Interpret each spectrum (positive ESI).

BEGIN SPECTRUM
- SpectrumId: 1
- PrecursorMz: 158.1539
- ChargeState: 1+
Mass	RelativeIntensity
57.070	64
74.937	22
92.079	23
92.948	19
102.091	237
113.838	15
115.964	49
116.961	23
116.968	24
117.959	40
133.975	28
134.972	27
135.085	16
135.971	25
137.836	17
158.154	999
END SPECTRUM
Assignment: C9H20NO+; most likely C9H19NO as [M+H]+. No structure assigned. Retention time: 865 s.
Annotated peaks: m/z 158.154 C9H20NO+ precursor; m/z 102.091 C5H12NO+ (loss of C4H8); m/z 57.070 C4H9+
Structure candidates for C9H19NO [M+H]+, most likely first: N,N-dibutylformamide, CCCCN(C=O)CCCC 0.19; N-(2-methylpropyl)pentanamide, CCCCC(=O)NCC(C)C 0.05; something else 0.76

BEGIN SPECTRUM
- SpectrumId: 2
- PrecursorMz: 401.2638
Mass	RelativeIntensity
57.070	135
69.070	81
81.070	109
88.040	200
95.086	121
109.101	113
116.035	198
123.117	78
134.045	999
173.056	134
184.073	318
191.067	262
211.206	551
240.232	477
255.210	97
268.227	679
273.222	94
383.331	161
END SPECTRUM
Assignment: Fragments with one fitting formula: 173.056 C6H9N2O4+, 123.117 C9H15+, 116.035 C4H6NO3+, 109.101 C8H13+, 95.086 C7H11+, 88.040 C3H6NO2+, 81.070 C6H9+, 69.070 C5H9+, 57.070 C4H9+. Retention time: 862 s.

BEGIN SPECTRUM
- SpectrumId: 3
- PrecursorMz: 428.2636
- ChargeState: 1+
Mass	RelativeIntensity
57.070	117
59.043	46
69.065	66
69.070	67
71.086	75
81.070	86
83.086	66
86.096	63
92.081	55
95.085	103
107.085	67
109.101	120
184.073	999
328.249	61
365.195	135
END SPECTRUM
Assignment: Fragments with one fitting formula: 109.101 C8H13+, 95.085 C7H11+, 86.096 C5H12N+, 83.086 C6H11+, 81.070 C6H9+, 71.086 C5H11+, 69.070 C5H9+, 57.070 C4H9+. Retention time: 844 s.

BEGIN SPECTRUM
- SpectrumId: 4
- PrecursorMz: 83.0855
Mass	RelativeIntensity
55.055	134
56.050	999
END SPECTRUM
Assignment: Composition C6H11+; not identified further. Another ion of the same compound would help confirm this. Much of the strong signal is not assigned to this ion. Retention time: 859 s.

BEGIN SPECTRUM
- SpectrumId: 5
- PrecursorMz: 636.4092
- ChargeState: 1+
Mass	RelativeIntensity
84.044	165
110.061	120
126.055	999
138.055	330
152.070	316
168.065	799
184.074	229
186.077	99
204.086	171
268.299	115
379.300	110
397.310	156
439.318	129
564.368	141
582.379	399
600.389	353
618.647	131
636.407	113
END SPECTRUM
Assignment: Tentative composition C35H58NO9+. Retention time: 863 s.
Annotated peaks: m/z 636.407 C35H58NO9+ precursor; m/z 600.389 C35H54NO7+ (loss of 2 H2O); m/z 582.379 C35H52NO6+ (loss of 3 H2O); m/z 564.368 C35H50NO5+ (loss of H8O4); m/z 397.310 C27H41O2+; m/z 379.300 C27H39O+; m/z 268.299 C18H38N+; m/z 204.086 C8H14NO5+; m/z 186.077 C8H12NO4+; m/z 184.074 C9H12O4+•; m/z 168.065 C8H10NO3+; m/z 152.070 C8H10NO2+; m/z 138.055 C7H8NO2+; m/z 126.055 C6H8NO2+; m/z 110.061 C6H8NO+; m/z 84.044 C4H6NO+

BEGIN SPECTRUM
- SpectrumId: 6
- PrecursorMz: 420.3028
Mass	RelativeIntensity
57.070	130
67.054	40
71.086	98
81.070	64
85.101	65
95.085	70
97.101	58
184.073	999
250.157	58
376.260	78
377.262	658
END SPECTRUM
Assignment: Fragments with one fitting formula: 97.101 C7H13+, 95.085 C7H11+, 85.101 C6H13+, 81.070 C6H9+, 71.086 C5H11+, 57.070 C4H9+. Retention time: 843 s.

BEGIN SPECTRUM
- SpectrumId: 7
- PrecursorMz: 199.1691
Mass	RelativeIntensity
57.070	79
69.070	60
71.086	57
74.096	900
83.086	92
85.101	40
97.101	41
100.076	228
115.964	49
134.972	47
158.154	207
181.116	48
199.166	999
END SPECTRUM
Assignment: Fragments with one fitting formula: 158.154 C9H20NO+, 83.086 C6H11+, 71.086 C5H11+, 69.070 C5H9+, 57.070 C4H9+. Retention time: 870 s.

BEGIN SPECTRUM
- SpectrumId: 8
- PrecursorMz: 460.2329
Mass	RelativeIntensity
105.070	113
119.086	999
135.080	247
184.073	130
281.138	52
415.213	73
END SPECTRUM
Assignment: Tentative composition C25H34NO7+. Retention time: 844 s.
Annotated peaks: m/z 281.138 C15H21O5+; m/z 184.073 C9H12O4+•; m/z 135.080 C9H11O+; m/z 119.086 C9H11+; m/z 105.070 C8H9+

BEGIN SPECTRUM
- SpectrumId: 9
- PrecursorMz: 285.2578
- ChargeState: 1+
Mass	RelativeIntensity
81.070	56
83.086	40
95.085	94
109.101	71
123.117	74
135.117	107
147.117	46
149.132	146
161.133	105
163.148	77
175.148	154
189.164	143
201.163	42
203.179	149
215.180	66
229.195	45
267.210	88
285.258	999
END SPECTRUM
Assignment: Tentatively pregnanediol, CC(O)C1CCC2C3CCC4CC(O)CCC4(C)C3CCC12C or a related isomer (C21H36O2, [M+H-2H2O]+). Retention time: 869 s.
Annotated peaks: m/z 285.258 C21H33+ precursor; m/z 229.195 C17H25+ (loss of C4H8); m/z 215.180 C16H23+ (loss of C5H10); m/z 203.179 C15H23+ (loss of C6H10); m/z 201.163 C15H21+ (loss of C6H12); m/z 189.164 C14H21+ (loss of C7H12); m/z 175.148 C13H19+; m/z 163.148 C12H19+; m/z 161.133 C12H17+; m/z 149.132 C11H17+; m/z 147.117 C11H15+; m/z 135.117 C10H15+; m/z 123.117 C9H15+; m/z 109.101 C8H13+; m/z 95.085 C7H11+; m/z 83.086 C6H11+; m/z 81.070 C6H9+
Structure candidates for C21H36O2 [M+H-2H2O]+, most likely first: pregnanediol, CC(O)C1CCC2C3CCC4CC(O)CCC4(C)C3CCC12C 0.50; something else 0.50

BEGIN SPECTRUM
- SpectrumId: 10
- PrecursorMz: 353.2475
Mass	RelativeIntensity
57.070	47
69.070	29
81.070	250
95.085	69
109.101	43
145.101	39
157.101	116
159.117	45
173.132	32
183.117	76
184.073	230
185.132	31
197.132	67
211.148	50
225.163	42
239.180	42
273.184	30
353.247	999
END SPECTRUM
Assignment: Fragments with one fitting formula: 173.132 C13H17+, 159.117 C12H15+, 157.101 C12H13+, 145.101 C11H13+, 109.101 C8H13+, 95.085 C7H11+, 81.070 C6H9+, 69.070 C5H9+, 57.070 C4H9+. Retention time: 871 s.

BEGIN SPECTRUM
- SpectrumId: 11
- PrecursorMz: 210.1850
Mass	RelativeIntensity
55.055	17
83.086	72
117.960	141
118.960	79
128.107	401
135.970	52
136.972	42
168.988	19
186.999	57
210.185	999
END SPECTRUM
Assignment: Tentative composition C13H24NO+. The call may need more than this one scan. Retention time: 868 s.
Annotated peaks: m/z 210.185 C13H24NO+ precursor; m/z 128.107 C7H14NO+ (loss of C6H10); m/z 83.086 C6H11+; m/z 55.055 C4H7+
Structure candidates for C13H23NO [M+H]+, most likely first: N,N-dicyclohexylformamide, O=CN(C1CCCCC1)C1CCCCC1 0.15; N-cyclohexylcyclohexanecarboxamide, O=C(NC1CCCCC1)C1CCCCC1 0.04; something else 0.81

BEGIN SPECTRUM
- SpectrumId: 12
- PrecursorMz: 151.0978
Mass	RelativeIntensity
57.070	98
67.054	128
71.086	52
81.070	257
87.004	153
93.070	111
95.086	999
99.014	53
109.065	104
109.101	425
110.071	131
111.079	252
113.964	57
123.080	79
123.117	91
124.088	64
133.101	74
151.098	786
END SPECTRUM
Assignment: Composition C7H11N4+; not identified further. Retention time: 852 s.

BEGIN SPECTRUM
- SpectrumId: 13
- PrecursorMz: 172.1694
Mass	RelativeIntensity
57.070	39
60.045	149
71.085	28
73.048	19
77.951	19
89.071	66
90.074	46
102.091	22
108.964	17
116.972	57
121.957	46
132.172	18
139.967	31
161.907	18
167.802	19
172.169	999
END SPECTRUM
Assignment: C10H22NO+; most likely C10H21NO as [M+H]+. No structure assigned. Retention time: 854 s.

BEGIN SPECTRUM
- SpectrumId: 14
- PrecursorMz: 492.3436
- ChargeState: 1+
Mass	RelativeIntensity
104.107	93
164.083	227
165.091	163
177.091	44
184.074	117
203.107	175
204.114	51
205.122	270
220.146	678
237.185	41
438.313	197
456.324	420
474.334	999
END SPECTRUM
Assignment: Precursor loses H2O to 474.334, 2 H2O to 456.324, 3 H2O to 438.313. Ranked ion formulas (unconfirmed): C25H51NO6P+ 0.77; C27H46N3O5+ 0.18. If right, neutral C25H50NO6P, [M+H]+. If C25H51NO6P+: main product ions: 474.334 C25H49NO5P+, 456.324 C25H47NO4P+, 438.313 C25H45NO3P+, 237.185 C15H25O2+, 205.122 C13H17O2+, 203.107 C13H15O2+, 184.074 C5H15NO4P+, 177.091 C11H13O2+, 165.091 C10H13O2+, 104.107 C5H14NO+. Retention time: 868 s.

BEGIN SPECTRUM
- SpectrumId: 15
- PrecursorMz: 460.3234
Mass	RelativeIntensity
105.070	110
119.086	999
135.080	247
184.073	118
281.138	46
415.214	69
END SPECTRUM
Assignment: Fragments with one fitting formula: 135.080 C9H11O+, 119.086 C9H11+, 105.070 C8H9+. Ranked ion formulas (unconfirmed): C22H47NNaO7+ 0.10. Retention time: 844 s.

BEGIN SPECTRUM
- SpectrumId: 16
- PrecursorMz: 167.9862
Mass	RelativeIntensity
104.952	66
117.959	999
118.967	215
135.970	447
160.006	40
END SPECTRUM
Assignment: Reads as inorganic or metal-containing ion. Retention time: 867 s.

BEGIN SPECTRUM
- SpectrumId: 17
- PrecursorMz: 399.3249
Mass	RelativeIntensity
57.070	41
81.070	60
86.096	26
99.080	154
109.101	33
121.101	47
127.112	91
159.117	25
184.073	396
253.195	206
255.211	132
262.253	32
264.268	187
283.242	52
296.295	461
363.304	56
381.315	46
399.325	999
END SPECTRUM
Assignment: Precursor loses H2O to 381.315, 2 H2O to 363.304. Fragments with one fitting formula: 159.117 C12H15+, 127.112 C8H15O+, 121.101 C9H13+, 109.101 C8H13+, 99.080 C6H11O+, 86.096 C5H12N+, 81.070 C6H9+, 57.070 C4H9+. Retention time: 866 s.

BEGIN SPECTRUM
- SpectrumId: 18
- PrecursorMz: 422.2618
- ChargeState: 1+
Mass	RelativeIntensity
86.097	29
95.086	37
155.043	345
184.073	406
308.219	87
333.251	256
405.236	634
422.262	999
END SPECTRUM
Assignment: Precursor loses NH3 to 405.236. Ranked ion formulas (unconfirmed): C20H37N3NaO5+ 0.70. If right, neutral C20H37N3O5, [M+Na]+. If C20H37N3NaO5+: assigned ions: 405.236 C20H34N2NaO5+, 333.251 C18H34N2NaO2+, 308.219 C16H31NNaO3+, 155.043 C4H8N2NaO3+, 95.086 C7H11+, 86.097 C5H12N+. Retention time: 856 s.

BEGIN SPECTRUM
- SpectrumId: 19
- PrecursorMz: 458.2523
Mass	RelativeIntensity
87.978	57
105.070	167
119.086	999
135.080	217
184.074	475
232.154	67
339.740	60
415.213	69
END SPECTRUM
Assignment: Fragments with one fitting formula: 135.080 C9H11O+, 119.086 C9H11+, 105.070 C8H9+. Retention time: 846 s.

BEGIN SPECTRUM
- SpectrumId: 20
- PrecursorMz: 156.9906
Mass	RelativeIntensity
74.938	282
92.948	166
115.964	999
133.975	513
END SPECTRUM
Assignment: Reads as inorganic or metal-containing ion. Retention time: 860 s.

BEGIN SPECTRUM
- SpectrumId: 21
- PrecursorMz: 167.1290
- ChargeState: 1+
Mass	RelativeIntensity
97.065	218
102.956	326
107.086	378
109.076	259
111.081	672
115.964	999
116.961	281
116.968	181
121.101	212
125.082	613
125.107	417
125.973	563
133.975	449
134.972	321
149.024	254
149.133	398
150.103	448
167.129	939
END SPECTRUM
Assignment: Tentative composition C8H15N4+. Retention time: 852 s.

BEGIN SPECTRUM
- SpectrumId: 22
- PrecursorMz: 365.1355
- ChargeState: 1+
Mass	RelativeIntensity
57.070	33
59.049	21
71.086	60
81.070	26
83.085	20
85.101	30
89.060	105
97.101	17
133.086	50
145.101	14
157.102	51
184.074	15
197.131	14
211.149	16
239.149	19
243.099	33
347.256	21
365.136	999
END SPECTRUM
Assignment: Ranked ion formulas (unconfirmed): C15H26O8P+ 0.60; C17H26KO6+ 0.15. If right, neutral C15H25O8P, [M+H]+. If C15H26O8P+: assigned ions: 243.099 C8H20O6P+, 157.102 C12H13+, 145.101 C11H13+, 133.086 C6H13O3+, 97.101 C7H13+, 89.060 C4H9O2+, 85.101 C6H13+, 83.085 C6H11+, 81.070 C6H9+, 71.086 C5H11+, 59.049 C3H7O+, 57.070 C4H9+. Retention time: 874 s.

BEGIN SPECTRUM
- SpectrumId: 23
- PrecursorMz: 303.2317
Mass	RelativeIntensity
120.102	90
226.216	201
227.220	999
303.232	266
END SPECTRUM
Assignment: Tentative composition C20H31O2+. Much of the strong signal is not assigned to this ion. Retention time: 868 s.

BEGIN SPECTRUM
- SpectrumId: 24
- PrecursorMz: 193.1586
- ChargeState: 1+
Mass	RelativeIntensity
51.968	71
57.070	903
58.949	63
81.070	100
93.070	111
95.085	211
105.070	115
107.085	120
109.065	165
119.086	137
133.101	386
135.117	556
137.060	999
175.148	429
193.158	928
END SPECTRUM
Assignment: Composition C13H21O+; not identified further. Retention time: 841 s.
Annotated peaks: m/z 193.158 C13H21O+ precursor; m/z 175.148 C13H19+ (loss of H2O); m/z 135.117 C10H15+ (loss of C3H6O); m/z 133.101 C10H13+ (loss of C3H8O); m/z 119.086 C9H11+ (loss of C4H10O); m/z 109.065 C7H9O+ (loss of C6H12); m/z 107.085 C8H11+ (loss of C5H10O); m/z 105.070 C8H9+ (loss of C5H12O); m/z 95.085 C7H11+ (loss of C6H10O); m/z 93.070 C7H9+; m/z 81.070 C6H9+; m/z 57.070 C4H9+
Structure candidates for C13H20O [M+H]+, most likely first: beta-ionone, CC(=O)C=CC1=C(C)CCCC1(C)C 0.30; something else 0.70

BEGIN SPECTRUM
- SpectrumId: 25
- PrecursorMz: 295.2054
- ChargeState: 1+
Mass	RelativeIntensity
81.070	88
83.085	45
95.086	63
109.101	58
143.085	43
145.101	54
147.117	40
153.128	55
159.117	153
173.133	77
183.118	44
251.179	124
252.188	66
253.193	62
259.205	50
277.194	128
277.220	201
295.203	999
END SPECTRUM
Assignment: Precursor loses H2O to 277.194. Fragments with one fitting formula: 173.133 C13H17+, 159.117 C12H15+, 153.128 C10H17O+, 147.117 C11H15+, 145.101 C11H13+, 109.101 C8H13+, 95.086 C7H11+, 83.085 C6H11+, 81.070 C6H9+. Retention time: 853 s.

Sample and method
Source: Homo sapiens
Preparation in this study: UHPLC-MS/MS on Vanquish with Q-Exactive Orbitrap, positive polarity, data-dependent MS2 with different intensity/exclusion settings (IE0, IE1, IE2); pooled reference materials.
Sample metadata: method: LC-MS/MS positive, data-dependent MS2 setting IE1; material: meconium
Data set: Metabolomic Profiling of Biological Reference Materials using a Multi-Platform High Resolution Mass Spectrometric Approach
Tags: Metabolomics, Biofluid
